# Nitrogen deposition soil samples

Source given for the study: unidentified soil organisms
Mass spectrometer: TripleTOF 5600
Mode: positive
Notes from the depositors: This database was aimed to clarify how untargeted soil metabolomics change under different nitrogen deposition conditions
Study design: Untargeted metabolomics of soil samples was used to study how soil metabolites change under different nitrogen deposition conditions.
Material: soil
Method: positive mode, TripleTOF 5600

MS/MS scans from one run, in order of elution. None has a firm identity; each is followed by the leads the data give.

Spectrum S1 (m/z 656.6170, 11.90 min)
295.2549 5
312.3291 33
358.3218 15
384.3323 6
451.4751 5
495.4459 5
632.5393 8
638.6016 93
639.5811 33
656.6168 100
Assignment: Best ion formula, uncertain: C40H82NO5+. A better scan would help confirm this.

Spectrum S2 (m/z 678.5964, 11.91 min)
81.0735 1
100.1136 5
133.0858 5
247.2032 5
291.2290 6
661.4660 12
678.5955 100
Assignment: Ion C40H81NNaO5+, likely [M+Na]+ of C40H81NO5; structure open. This ion alone may not settle the call. (p = 0.75).
Peaks: m/z 678.5955 C40H81NNaO5+ precursor; m/z 291.2290 C17H32NaO2+

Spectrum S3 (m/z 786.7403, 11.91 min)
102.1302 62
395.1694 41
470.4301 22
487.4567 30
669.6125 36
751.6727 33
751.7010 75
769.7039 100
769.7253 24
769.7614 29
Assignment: Precursor loses H2O + NH3 to 751.7010.

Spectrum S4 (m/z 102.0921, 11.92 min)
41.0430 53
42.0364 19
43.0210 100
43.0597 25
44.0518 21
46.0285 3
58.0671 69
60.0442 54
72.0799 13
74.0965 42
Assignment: Ion formula C5H12NO+; adduct and structure open. Much of the strong signal is not assigned to this ion.

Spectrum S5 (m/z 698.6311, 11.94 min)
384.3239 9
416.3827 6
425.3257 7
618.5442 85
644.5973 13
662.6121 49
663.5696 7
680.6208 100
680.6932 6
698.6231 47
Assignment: Tentatively the lipid Cer 42:1;O5 (C42H83NO6, [M+H]+). (p = 0.56).
Peaks: m/z 698.6231 C42H84NO6+ precursor; m/z 680.6208 C42H82NO5+ loss of H2O; m/z 662.6121 C42H80NO4+ loss of 2 H2O; m/z 644.5973 C42H78NO3+ loss of 3 H2O; m/z 618.5442 C39H72NO4+ loss of C3H12O2

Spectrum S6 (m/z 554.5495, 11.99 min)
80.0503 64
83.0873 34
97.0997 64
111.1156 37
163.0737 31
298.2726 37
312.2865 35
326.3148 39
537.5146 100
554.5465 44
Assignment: Best ion formula, uncertain: C35H72NO3+.

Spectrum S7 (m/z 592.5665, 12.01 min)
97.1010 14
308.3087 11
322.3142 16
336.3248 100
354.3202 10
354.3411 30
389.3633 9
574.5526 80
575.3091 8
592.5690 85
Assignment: Ion C38H74NO3+, likely [M+H]+ of C38H73NO3; structure open. (p = 0.86).
Peaks: m/z 592.5690 C38H74NO3+ precursor; m/z 574.5526 C38H72NO2+ loss of H2O; m/z 336.3248 C22H42NO+; m/z 97.1010 C7H13+

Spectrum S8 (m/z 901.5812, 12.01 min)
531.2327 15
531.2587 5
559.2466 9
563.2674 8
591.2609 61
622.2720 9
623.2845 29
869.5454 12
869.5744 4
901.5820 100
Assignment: Best ion formula, uncertain: C56H77N4O6+. Likely class: Tetrapyrroles and derivatives. (p = 0.68).
Peaks: m/z 901.5820 C56H77N4O6+ precursor; m/z 623.2845 C36H39N4O6+; m/z 591.2609 C35H35N4O5+; m/z 563.2674 C34H35N4O4+; m/z 559.2466 C37H35O5+; m/z 531.2587 C30H35N4O5+

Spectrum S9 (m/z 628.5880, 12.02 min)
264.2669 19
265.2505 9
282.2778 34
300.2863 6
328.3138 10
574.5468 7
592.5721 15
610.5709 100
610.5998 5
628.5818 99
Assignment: Tentatively the lipid Cer 38:0;O4 (C38H77NO5, [M+H]+). (p = 0.58).
Peaks: m/z 628.5818 C38H78NO5+ precursor; m/z 610.5709 C38H76NO4+ loss of H2O; m/z 282.2778 C18H36NO+; m/z 265.2505 C18H33O+; m/z 264.2669 C18H34N+

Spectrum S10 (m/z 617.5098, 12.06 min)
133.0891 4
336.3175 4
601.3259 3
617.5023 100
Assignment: Ion formula C37H70NaO5+; adduct and structure open. This ion alone may not settle the call.

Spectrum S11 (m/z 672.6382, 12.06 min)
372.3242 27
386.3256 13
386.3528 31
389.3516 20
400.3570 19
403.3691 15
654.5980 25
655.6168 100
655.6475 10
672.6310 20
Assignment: Candidate ion formulas, none certain: C43H82N3O2+ 0.41.

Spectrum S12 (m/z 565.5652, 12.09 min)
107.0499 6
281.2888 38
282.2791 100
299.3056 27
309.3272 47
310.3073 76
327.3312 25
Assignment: Likely N-[2-(hexadecanoylamino)ethyl]octadecanamide, CCCCCCCCCCCCCCCCCC(=O)NCCNC(=O)CCCCCCCCCCCCCCC or a close isomer (C36H72N2O2, [M+H]+). Likely class: Fatty Acyls. (p = 0.73).
Possible structures for C36H72N2O2 [M+H]+ (probability): 0.73 N-[2-(hexadecanoylamino)ethyl]octadecanamide, CCCCCCCCCCCCCCCCCC(=O)NCCNC(=O)CCCCCCCCCCCCCCC; 0.27 other
Peaks: m/z 309.3272 C20H41N2+; m/z 299.3056 C18H39N2O+; m/z 282.2791 C18H36NO+; m/z 107.0499 C7H7O+

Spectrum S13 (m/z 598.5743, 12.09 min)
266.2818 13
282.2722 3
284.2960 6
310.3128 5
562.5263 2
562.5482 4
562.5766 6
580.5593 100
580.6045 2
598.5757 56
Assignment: Ion formula C37H76NO4+; adduct and structure open. A better scan would help confirm this.

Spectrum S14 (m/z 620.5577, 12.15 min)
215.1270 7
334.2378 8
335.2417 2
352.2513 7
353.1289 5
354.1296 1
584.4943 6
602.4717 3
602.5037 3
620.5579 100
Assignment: Ion formula C37H75NNaO4+; adduct and structure open. This ion alone may not settle the call.

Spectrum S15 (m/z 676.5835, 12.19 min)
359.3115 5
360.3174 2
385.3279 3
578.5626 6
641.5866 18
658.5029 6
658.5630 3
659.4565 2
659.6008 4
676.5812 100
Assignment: Ion formula C40H79NNaO5+; adduct and structure open. This ion alone may not settle the call.
